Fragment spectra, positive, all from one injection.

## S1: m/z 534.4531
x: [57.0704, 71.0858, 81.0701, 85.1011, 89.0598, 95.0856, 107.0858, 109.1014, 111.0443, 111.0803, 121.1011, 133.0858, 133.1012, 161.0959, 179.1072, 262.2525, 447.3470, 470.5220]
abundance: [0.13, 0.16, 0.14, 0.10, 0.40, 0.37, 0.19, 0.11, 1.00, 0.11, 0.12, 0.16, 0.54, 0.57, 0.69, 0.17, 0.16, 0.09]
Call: C33H60NO4+; most likely C33H56O4 as [M+NH4]+. No structure assigned. (p = 0.82). RT = 6.8 min.
Annotated peaks: m/z 57.0704 C4H9+; m/z 71.0858 C5H11+; m/z 81.0701 C6H9+; m/z 85.1011 C6H13+; m/z 95.0856 C7H11+; m/z 107.0858 C8H11+; m/z 109.1014 C8H13+; m/z 111.0443 C6H7O2+; m/z 111.0803 C7H11O+; m/z 161.0959 C11H13O+; m/z 179.1072 C11H15O2+; m/z 262.2525 C18H32N+; m/z 447.3470 C28H47O4+

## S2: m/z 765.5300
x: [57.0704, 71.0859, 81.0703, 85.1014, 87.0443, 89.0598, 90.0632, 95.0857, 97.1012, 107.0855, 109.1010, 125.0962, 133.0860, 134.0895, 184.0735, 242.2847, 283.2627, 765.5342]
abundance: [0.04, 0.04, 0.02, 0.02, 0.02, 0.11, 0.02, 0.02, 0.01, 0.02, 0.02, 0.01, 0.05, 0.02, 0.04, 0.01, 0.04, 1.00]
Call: By mass alone: 109.1010 C8H13+, 107.0855 C8H11+, 97.1012 C7H13+, 95.0857 C7H11+, 89.0598 C4H9O2+, 87.0443 C4H7O2+, 85.1014 C6H13+, 81.0703 C6H9+, 71.0859 C5H11+, 57.0704 C4H9+. Possible markers: 89.0598 (polyethylene glycol unit). RT = 5.6 min

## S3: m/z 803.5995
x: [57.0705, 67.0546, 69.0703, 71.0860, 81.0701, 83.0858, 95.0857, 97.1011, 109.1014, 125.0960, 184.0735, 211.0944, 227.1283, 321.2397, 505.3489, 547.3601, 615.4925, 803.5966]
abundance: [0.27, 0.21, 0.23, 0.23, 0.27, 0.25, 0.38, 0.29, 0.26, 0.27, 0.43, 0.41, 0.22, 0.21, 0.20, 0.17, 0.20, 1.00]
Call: By mass alone: 109.1014 C8H13+, 97.1011 C7H13+, 95.0857 C7H11+, 83.0858 C6H11+, 81.0701 C6H9+, 71.0860 C5H11+, 69.0703 C5H9+, 67.0546 C5H7+, 57.0705 C4H9+. RT = 7.5 min

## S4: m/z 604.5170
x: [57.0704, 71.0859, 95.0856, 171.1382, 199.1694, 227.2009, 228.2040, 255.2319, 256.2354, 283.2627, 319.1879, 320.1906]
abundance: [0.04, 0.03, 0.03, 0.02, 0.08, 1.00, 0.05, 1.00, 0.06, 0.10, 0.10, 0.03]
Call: Formula candidates: C34H70NO7+ 0.33. RT = 7.0 min

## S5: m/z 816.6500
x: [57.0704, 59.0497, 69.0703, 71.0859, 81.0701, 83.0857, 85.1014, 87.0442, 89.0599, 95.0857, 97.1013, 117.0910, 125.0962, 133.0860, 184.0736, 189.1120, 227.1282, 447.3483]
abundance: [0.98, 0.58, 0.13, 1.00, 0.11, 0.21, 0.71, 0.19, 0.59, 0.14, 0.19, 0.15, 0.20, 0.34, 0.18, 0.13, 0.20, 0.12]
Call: By mass alone: 97.1013 C7H13+, 95.0857 C7H11+, 89.0599 C4H9O2+, 87.0442 C4H7O2+, 85.1014 C6H13+, 83.0857 C6H11+, 81.0701 C6H9+, 71.0859 C5H11+, 69.0703 C5H9+, 59.0497 C3H7O+, 57.0704 C4H9+. Possible markers: 89.0599 (polyethylene glycol unit). RT = 6.1 min

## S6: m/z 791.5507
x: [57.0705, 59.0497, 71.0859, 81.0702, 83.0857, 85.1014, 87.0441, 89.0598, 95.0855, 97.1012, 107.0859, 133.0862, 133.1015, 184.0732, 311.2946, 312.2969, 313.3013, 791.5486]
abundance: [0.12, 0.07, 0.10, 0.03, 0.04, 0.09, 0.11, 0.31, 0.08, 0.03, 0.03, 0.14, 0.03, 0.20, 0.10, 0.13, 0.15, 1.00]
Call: By mass alone: 107.0859 C8H11+, 97.1012 C7H13+, 95.0855 C7H11+, 89.0598 C4H9O2+, 87.0441 C4H7O2+, 85.1014 C6H13+, 83.0857 C6H11+, 81.0702 C6H9+, 71.0859 C5H11+, 59.0497 C3H7O+, 57.0705 C4H9+. Possible markers: 89.0598 (polyethylene glycol unit). RT = 6.0 min

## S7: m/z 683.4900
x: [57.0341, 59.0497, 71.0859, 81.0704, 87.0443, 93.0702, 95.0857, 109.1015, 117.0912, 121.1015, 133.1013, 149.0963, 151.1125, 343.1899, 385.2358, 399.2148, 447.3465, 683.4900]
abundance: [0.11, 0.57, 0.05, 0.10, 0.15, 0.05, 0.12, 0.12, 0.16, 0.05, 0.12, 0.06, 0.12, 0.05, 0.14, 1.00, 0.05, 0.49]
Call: Formula candidates: C42H67O7+ 0.41. By mass alone: 151.1125 C10H15O+, 117.0912 C6H13O2+, 109.1015 C8H13+, 95.0857 C7H11+, 93.0702 C7H9+, 87.0443 C4H7O2+, 81.0704 C6H9+, 71.0859 C5H11+, 59.0497 C3H7O+, 57.0341 C3H5O+. RT = 7.4 min

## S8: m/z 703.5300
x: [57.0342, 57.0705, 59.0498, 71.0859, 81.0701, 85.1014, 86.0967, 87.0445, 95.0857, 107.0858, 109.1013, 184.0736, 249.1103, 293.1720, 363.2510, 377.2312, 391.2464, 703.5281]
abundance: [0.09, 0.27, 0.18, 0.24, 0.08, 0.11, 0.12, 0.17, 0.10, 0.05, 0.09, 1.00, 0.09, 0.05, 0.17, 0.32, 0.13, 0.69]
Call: Formula candidates: C38H75N2O7S+ 0.19. By mass alone: 109.1013 C8H13+, 107.0858 C8H11+, 95.0857 C7H11+, 87.0445 C4H7O2+, 86.0967 C5H12N+, 85.1014 C6H13+, 81.0701 C6H9+, 71.0859 C5H11+, 59.0498 C3H7O+, 57.0705 C4H9+, 57.0342 C3H5O+. RT = 7.4 min

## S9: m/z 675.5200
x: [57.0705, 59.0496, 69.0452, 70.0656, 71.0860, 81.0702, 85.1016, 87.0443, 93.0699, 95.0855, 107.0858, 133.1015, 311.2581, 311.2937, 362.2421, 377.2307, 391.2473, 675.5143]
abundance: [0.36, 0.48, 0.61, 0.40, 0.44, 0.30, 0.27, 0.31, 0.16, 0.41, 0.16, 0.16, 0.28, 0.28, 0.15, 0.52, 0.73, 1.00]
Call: By mass alone: 107.0858 C8H11+, 95.0855 C7H11+, 93.0699 C7H9+, 87.0443 C4H7O2+, 85.1016 C6H13+, 81.0702 C6H9+, 71.0860 C5H11+, 70.0656 C4H8N+, 69.0452 C3H5N2+, 59.0496 C3H7O+, 57.0705 C4H9+. Possible markers: 70.0656 (proline immonium). RT = 7.0 min

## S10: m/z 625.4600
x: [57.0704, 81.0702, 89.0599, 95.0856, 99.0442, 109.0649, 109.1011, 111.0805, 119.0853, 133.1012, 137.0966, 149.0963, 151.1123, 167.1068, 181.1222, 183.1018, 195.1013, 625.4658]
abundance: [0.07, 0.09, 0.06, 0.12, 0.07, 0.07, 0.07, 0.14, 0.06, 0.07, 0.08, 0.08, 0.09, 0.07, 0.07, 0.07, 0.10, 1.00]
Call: By mass alone: 151.1123 C10H15O+, 149.0963 C10H13O+, 137.0966 C9H13O+, 119.0853 C9H11+, 109.1011 C8H13+, 99.0442 C5H7O2+, 95.0856 C7H11+, 89.0599 C4H9O2+, 81.0702 C6H9+, 57.0704 C4H9+. Possible markers: 89.0599 (polyethylene glycol unit). RT = 6.5 min

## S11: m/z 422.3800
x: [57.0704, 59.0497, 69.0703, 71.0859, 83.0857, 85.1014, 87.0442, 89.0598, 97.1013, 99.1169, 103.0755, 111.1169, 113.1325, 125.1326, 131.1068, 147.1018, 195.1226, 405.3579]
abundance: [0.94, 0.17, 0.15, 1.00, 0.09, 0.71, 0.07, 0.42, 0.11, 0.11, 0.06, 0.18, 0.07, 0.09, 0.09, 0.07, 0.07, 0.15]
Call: Formula candidates: C30H48N+ 0.11. By mass alone: 125.1326 C9H17+, 113.1325 C8H17+, 111.1169 C8H15+, 99.1169 C7H15+, 97.1013 C7H13+, 89.0598 C4H9O2+, 87.0442 C4H7O2+, 85.1014 C6H13+, 83.0857 C6H11+, 71.0859 C5H11+, 69.0703 C5H9+, 59.0497 C3H7O+, 57.0704 C4H9+. Possible markers: 89.0598 (polyethylene glycol unit). RT = 5.7 min

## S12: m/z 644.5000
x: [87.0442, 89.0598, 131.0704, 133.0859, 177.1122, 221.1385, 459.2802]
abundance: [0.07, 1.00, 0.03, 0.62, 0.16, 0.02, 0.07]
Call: By mass alone: 89.0598 C4H9O2+, 87.0442 C4H7O2+. Possible markers: 89.0598 (polyethylene glycol unit). RT = 5.4 min

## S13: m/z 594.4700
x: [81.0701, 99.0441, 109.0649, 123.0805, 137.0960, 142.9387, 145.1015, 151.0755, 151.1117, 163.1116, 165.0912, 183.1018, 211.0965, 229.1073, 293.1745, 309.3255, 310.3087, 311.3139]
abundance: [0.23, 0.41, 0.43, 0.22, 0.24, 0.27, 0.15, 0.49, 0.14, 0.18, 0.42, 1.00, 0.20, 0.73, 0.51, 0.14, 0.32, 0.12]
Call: Formula candidates: C35H64NO6+ 0.14. By mass alone: 145.1015 C11H13+, 81.0701 C6H9+. RT = 6.8 min

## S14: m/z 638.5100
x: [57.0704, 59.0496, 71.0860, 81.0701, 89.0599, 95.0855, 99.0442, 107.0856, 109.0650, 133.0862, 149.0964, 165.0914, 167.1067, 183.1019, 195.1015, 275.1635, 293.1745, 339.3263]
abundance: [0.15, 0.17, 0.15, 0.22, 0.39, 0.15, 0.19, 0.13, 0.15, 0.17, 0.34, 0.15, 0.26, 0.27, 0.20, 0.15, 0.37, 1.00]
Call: Formula candidates: C34H73NO7P+ 0.11. By mass alone: 149.0964 C10H13O+, 109.0650 C7H9O+, 107.0856 C8H11+, 95.0855 C7H11+, 89.0599 C4H9O2+, 81.0701 C6H9+, 71.0860 C5H11+, 59.0496 C3H7O+, 57.0704 C4H9+. Possible markers: 89.0599 (polyethylene glycol unit). RT = 6.3 min

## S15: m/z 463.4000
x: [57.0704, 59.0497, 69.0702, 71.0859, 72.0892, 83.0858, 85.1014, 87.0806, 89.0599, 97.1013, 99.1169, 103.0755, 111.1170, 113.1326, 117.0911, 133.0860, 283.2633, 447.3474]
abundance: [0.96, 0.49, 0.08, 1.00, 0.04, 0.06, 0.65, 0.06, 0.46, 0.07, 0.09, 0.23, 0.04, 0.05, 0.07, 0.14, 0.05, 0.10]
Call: Ion formula probably C26H55O6+. (p = 0.56). RT = 5.9 min.
Annotated peaks: m/z 57.0704 C4H9+; m/z 59.0497 C3H7O+; m/z 69.0702 C5H9+; m/z 71.0859 C5H11+; m/z 83.0858 C6H11+; m/z 85.1014 C6H13+; m/z 87.0806 C5H11O+; m/z 97.1013 C7H13+; m/z 99.1169 C7H15+; m/z 103.0755 C5H11O2+; m/z 111.1170 C8H15+; m/z 113.1326 C8H17+; m/z 117.0911 C6H13O2+
Structure candidates for C26H54O6 [M+H]+, most likely first: CCCCCCCCCCCCCOCC(C)OCC(C)OCC(C)OCCOCCO (0.40); other (0.60)

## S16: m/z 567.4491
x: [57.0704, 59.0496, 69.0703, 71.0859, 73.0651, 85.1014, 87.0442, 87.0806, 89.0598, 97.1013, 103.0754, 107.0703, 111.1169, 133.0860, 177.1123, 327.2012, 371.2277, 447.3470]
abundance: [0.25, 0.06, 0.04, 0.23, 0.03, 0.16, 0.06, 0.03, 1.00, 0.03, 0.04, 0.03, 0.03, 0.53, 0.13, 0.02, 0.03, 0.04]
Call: Tentatively CCCCCCCCCCCCCCOCCOCCOCCOCCOCCOCCOCCOCCO or a related isomer (C30H62O9, [M+H]+). Class: Organooxygen compounds. (p = 0.51). RT = 5.7 min.
Annotated peaks: m/z 57.0704 C4H9+; m/z 59.0496 C3H7O+; m/z 71.0859 C5H11+; m/z 85.1014 C6H13+; m/z 87.0442 C4H7O2+; m/z 89.0598 C4H9O2+; m/z 103.0754 C5H11O2+; m/z 177.1123 C8H17O4+
Structure candidates for C30H62O9 [M+H]+, most likely first: CCCCCCCCCCCCCCOCCOCCOCCOCCOCCOCCOCCOCCO (0.51); other (0.49)

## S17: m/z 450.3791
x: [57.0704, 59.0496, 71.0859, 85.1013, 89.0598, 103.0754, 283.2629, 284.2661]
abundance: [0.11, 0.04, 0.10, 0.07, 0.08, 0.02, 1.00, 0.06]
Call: Composition C24H52NO6+; not identified further. Some main peaks are unassigned, so the spectrum may be mixed. RT = 5.8 min

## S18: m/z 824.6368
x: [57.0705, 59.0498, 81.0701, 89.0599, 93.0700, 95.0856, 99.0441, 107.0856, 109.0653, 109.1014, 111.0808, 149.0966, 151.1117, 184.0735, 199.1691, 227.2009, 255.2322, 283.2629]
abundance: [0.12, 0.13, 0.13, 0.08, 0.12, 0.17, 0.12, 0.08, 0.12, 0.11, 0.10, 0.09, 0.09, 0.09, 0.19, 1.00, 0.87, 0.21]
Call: By mass alone: 149.0966 C10H13O+, 111.0808 C7H11O+, 109.1014 C8H13+, 109.0653 C7H9O+, 107.0856 C8H11+, 95.0856 C7H11+, 93.0700 C7H9+, 89.0599 C4H9O2+, 81.0701 C6H9+, 59.0498 C3H7O+, 57.0705 C4H9+. RT = 6.8 min

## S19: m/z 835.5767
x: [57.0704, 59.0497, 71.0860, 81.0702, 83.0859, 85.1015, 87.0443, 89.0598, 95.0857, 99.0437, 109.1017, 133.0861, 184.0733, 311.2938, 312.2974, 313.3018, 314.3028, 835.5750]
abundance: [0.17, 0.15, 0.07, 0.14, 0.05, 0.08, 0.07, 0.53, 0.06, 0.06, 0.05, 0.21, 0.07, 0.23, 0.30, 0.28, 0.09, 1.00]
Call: Tentatively CCCCCCCCCCCCCCCCCC(=O)OCCOCCOCCOCCOCCOCCOCCOCCOCCOCCOCCOCCO or a related isomer (C42H84O14, [M+Na]+). Class: Fatty Acyls. This ion alone may not settle the call. (p = 0.68). RT = 6.0 min.
Annotated peaks: m/z 57.0704 C4H9+; m/z 59.0497 C3H7O+; m/z 71.0860 C5H11+; m/z 81.0702 C6H9+; m/z 83.0859 C6H11+; m/z 85.1015 C6H13+; m/z 87.0443 C4H7O2+; m/z 89.0598 C4H9O2+; m/z 95.0857 C7H11+; m/z 99.0437 C5H7O2+; m/z 109.1017 C8H13+; m/z 184.0733 C9H12O4+•; m/z 311.2938 C20H39O2+; m/z 835.5750 C42H84NaO14+ (precursor)

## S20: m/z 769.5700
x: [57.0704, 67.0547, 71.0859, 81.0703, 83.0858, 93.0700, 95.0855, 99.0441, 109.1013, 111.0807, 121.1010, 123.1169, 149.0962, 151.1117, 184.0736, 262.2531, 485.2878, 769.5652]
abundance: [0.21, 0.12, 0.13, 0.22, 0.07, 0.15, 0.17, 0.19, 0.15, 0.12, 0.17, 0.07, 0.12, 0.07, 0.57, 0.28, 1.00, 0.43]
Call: By mass alone: 123.1169 C9H15+, 111.0807 C7H11O+, 109.1013 C8H13+, 95.0855 C7H11+, 93.0700 C7H9+, 83.0858 C6H11+, 81.0703 C6H9+, 71.0859 C5H11+, 67.0547 C5H7+, 57.0704 C4H9+. RT = 7.5 min

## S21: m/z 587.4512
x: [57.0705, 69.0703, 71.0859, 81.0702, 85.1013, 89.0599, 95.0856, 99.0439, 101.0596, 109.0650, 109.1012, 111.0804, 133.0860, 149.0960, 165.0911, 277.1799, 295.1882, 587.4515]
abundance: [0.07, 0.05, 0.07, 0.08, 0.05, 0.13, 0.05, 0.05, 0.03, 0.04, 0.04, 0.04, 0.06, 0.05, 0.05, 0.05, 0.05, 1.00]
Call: C31H64NaO8+; most likely C31H64O8 as [M+Na]+. No structure assigned. This ion alone may not settle the call. (p = 0.72). RT = 6.0 min.
Annotated peaks: m/z 57.0705 C4H9+; m/z 69.0703 C5H9+; m/z 71.0859 C5H11+; m/z 81.0702 C6H9+; m/z 85.1013 C6H13+; m/z 95.0856 C7H11+; m/z 99.0439 C5H7O2+; m/z 101.0596 C5H9O2+; m/z 109.0650 C7H9O+; m/z 109.1012 C8H13+; m/z 111.0804 C7H11O+; m/z 149.0960 C10H13O+; m/z 165.0911 C10H13O2+; m/z 277.1799 C17H25O3+; m/z 587.4515 C31H64NaO8+ (precursor)

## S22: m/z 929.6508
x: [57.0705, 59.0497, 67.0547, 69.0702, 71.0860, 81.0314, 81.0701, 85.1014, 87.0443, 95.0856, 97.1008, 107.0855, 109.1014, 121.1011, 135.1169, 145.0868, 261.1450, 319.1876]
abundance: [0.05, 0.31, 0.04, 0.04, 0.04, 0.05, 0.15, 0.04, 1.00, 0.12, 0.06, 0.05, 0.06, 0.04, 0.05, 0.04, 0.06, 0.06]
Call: By mass alone: 135.1169 C10H15+, 109.1014 C8H13+, 97.1008 C7H13+, 95.0856 C7H11+, 87.0443 C4H7O2+, 81.0701 C6H9+, 59.0497 C3H7O+. RT = 7.5 min

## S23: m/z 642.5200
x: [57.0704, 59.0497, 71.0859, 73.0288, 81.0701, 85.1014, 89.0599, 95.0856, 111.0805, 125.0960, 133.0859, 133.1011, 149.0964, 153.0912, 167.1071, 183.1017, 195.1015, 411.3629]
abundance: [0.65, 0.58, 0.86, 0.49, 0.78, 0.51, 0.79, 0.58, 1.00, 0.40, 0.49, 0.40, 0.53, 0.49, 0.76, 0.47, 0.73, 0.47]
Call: By mass alone: 149.0964 C10H13O+, 95.0856 C7H11+, 89.0599 C4H9O2+, 85.1014 C6H13+, 81.0701 C6H9+, 73.0288 C3H5O2+, 71.0859 C5H11+, 59.0497 C3H7O+, 57.0704 C4H9+. Possible markers: 89.0599 (polyethylene glycol unit). RT = 6.4 min

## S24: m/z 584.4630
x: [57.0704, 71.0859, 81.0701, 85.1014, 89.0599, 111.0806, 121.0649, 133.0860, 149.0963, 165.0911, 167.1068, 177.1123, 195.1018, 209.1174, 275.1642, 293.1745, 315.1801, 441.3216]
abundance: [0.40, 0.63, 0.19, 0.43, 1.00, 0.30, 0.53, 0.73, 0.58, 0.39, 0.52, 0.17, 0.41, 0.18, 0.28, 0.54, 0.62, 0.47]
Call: By mass alone: 89.0599 C4H9O2+, 85.1014 C6H13+, 81.0701 C6H9+, 71.0859 C5H11+, 57.0704 C4H9+. Possible markers: 89.0599 (polyethylene glycol unit). RT = 6.2 min

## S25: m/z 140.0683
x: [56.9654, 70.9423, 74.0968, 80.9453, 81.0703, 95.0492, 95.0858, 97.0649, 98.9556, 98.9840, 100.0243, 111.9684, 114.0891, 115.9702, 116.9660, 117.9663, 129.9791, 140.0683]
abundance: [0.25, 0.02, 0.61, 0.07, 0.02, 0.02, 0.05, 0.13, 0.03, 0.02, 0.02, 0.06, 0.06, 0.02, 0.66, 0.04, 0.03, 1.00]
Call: No confident match or formula. RT = 8.3 min

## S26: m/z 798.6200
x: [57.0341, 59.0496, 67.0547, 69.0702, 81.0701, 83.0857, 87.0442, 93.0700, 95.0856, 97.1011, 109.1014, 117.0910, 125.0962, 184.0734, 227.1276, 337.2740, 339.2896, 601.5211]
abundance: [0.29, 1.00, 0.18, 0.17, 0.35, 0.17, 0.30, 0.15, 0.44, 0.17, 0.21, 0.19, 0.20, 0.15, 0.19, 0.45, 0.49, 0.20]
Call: By mass alone: 109.1014 C8H13+, 97.1011 C7H13+, 95.0856 C7H11+, 93.0700 C7H9+, 87.0442 C4H7O2+, 83.0857 C6H11+, 81.0701 C6H9+, 69.0702 C5H9+, 67.0547 C5H7+, 59.0496 C3H7O+, 57.0341 C3H5O+. RT = 7.2 min

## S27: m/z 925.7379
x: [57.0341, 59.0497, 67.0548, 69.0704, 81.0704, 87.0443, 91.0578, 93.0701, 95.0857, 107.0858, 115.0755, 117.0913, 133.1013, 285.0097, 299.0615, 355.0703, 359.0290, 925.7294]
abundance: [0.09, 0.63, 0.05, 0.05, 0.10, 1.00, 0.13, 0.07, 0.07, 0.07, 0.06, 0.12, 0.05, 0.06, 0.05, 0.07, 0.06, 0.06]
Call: By mass alone: 117.0913 C6H13O2+, 107.0858 C8H11+, 95.0857 C7H11+, 93.0701 C7H9+, 87.0443 C4H7O2+, 81.0704 C6H9+, 69.0704 C5H9+, 67.0548 C5H7+, 59.0497 C3H7O+, 57.0341 C3H5O+. RT = 7.4 min

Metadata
Organism or sample type: Homo sapiens
MS platform: Q Exactive
Study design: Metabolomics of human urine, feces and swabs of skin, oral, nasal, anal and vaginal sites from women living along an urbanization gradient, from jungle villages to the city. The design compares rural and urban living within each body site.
This injection: extract: ethanol-water (9:1); clinical group: healthy; method: C18 positive ESI, Q Exactive; material: oral cavity
Study: Amerindians UrbanizationGradient
Tags: feces, urine, skin, urban
Repository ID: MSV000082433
